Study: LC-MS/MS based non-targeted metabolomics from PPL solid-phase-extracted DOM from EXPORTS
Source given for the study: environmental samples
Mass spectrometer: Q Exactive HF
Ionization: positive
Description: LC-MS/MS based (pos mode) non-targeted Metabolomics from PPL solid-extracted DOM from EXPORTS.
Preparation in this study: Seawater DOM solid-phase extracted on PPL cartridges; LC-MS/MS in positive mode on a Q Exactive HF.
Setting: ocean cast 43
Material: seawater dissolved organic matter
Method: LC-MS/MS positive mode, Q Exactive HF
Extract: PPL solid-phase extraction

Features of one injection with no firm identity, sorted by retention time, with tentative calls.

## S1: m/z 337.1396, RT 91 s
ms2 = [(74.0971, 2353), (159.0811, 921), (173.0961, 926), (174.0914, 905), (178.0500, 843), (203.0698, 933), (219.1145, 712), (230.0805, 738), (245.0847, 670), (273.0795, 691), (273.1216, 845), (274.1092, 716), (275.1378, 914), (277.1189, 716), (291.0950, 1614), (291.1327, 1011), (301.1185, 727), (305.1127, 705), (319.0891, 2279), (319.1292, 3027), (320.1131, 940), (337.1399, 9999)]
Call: Best ion formula, uncertain: C16H21N2O6+.
Peak assignments: 337.1399 C16H21N2O6+ precursor; 320.1131 C16H18NO6+ (loss of NH3); 319.1292 C16H19N2O5+ (loss of H2O); 301.1185 C16H17N2O4+ (loss of 2 H2O); 277.1189 C14H17N2O4+ (loss of C2H4O2); 274.1092 C15H16NO4+ (loss of CH5NO2); 273.1216 C12H19NO6+•; 219.1145 C12H15N2O2+ (loss of C4H6O4); 178.0500 C9H8NO3+ (loss of C7H13NO3); 174.0914 C11H12NO+ (loss of C5H9NO5); 173.0961 C12H13O+ (loss of C4H8N2O5); 159.0811 C11H11O+ (loss of C5H10N2O5); 74.0971 C4H12N+

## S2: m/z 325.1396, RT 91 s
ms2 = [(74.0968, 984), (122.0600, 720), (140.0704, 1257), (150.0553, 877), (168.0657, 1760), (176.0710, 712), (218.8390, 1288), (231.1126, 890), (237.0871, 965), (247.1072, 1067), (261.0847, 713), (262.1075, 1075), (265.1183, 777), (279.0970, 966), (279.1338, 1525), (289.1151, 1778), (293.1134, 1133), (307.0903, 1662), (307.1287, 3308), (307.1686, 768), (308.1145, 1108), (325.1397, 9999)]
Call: C15H21N2O6+; most likely C15H20N2O6 as [M+H]+. No structure assigned.

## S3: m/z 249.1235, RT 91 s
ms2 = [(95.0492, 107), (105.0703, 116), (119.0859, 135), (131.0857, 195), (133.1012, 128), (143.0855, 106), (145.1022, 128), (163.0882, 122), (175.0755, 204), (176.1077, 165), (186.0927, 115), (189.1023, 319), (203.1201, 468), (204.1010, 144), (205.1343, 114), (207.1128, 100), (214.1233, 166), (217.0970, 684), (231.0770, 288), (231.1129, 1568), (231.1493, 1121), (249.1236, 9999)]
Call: Best ion formula, uncertain: C13H17N2O3+.
Peak assignments: 249.1236 C13H17N2O3+ precursor; 231.1129 C13H15N2O2+ (loss of H2O); 217.0970 C12H13N2O2+ (loss of CH4O); 207.1128 C11H15N2O2+ (loss of C2H2O); 205.1343 C12H17N2O+ (loss of CO2); 189.1023 C11H13N2O+ (loss of C2H4O2); 186.0927 C12H12NO+ (loss of CH5NO2); 176.1077 C11H14NO+ (loss of C2H3NO2); 175.0755 C11H11O2+ (loss of C2H6N2O); 145.1022 C11H13+ (loss of C2H4N2O3); 143.0855 C11H11+ (loss of C2H6N2O3); 133.1012 C10H13+ (loss of C3H4N2O3); 131.0857 C10H11+ (loss of C3H6N2O3); 119.0859 C9H11+ (loss of C4H6N2O3); 105.0703 C8H9+ (loss of C5H8N2O3); 95.0492 C6H7O+ (loss of C7H10N2O2)

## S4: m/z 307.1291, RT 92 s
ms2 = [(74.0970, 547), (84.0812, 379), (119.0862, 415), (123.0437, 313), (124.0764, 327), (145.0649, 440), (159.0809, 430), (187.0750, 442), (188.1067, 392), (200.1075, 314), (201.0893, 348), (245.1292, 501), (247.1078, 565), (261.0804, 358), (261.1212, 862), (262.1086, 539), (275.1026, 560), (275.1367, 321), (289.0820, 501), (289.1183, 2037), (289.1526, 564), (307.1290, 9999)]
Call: C15H19N2O5+; most likely C15H18N2O5 as [M+H]+. No structure assigned.
Peak assignments: 307.1290 C15H19N2O5+ precursor; 262.1086 C14H16NO4+ (loss of CH3NO); 247.1078 C13H15N2O3+ (loss of C2H4O2); 245.1292 C14H17N2O2+ (loss of CH2O3); 200.1075 C13H14NO+ (loss of C2H5NO4); 188.1067 C12H14NO+ (loss of C3H5NO4); 159.0809 C11H11O+ (loss of C4H8N2O4); 145.0649 C10H9O+ (loss of C5H10N2O4); 124.0764 C7H10NO+ (loss of C8H9NO4); 123.0437 C7H7O2+ (loss of C8H12N2O3); 119.0862 C9H11+ (loss of C6H8N2O5); 84.0812 C5H10N+; 74.0970 C4H12N+

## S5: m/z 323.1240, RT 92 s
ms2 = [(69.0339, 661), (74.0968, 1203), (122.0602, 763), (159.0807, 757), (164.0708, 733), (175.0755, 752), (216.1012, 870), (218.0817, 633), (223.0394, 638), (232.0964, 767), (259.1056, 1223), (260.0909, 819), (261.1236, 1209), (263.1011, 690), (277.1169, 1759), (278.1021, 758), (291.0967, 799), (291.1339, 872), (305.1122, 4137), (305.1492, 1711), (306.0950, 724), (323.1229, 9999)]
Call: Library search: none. Formula: undetermined. Mass differences fit CH3NO to 278.1021. Small ions: 159.0807 C11H11O+, 122.0602 C7H8NO+, 74.0968 C4H12N+, 69.0339 C4H5O+.

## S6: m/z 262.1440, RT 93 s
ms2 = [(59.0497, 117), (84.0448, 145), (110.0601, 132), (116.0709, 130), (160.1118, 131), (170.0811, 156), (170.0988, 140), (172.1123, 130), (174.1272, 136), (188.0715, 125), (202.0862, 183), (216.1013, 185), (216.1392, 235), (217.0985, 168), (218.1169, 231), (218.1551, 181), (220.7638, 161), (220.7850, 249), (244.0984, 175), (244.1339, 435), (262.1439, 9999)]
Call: C15H20NO3+; most likely C15H19NO3 as [M+H]+. No structure assigned.
Peak assignments: 262.1439 C15H20NO3+ precursor; 244.1339 C15H18NO2+ (loss of H2O); 218.1551 C14H20NO+ (loss of CO2); 216.1392 C14H18NO+ (loss of CH2O2); 202.0862 C12H12NO2+ (loss of C3H8O); 188.0715 C11H10NO2+ (loss of C4H10O); 172.1123 C12H14N+ (loss of C3H6O3); 170.0811 C8H12NO3+ (loss of C7H8); 160.1118 C11H14N+ (loss of C4H6O3); 116.0709 C5H10NO2+ (loss of C10H10O); 110.0601 C6H8NO+ (loss of C9H12O2); 84.0448 C4H6NO+ (loss of C11H14O2); 59.0497 C3H7O+

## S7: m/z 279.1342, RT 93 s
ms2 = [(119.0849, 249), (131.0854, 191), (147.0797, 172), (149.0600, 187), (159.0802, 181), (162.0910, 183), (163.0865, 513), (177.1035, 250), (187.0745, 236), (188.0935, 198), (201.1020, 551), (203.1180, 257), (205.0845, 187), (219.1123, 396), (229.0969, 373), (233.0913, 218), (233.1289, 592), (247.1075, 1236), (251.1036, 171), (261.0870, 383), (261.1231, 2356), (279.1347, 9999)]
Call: Best ion formula, uncertain: C14H19N2O4+.

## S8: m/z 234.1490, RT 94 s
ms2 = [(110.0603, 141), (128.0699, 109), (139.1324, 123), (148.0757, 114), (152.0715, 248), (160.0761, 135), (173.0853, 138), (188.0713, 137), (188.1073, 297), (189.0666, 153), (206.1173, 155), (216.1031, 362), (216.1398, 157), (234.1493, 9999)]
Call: Composition C14H20NO2+; not identified further.
Peak assignments: 234.1493 C14H20NO2+ precursor; 216.1398 C14H18NO+ (loss of H2O); 206.1173 C12H16NO2+ (loss of C2H4); 188.1073 C12H14NO+ (loss of C2H6O); 160.0761 C10H10NO+ (loss of C4H10O); 152.0715 C8H10NO2+ (loss of C6H10); 148.0757 C9H10NO+ (loss of C5H10O); 110.0603 C6H8NO+ (loss of C8H12O)
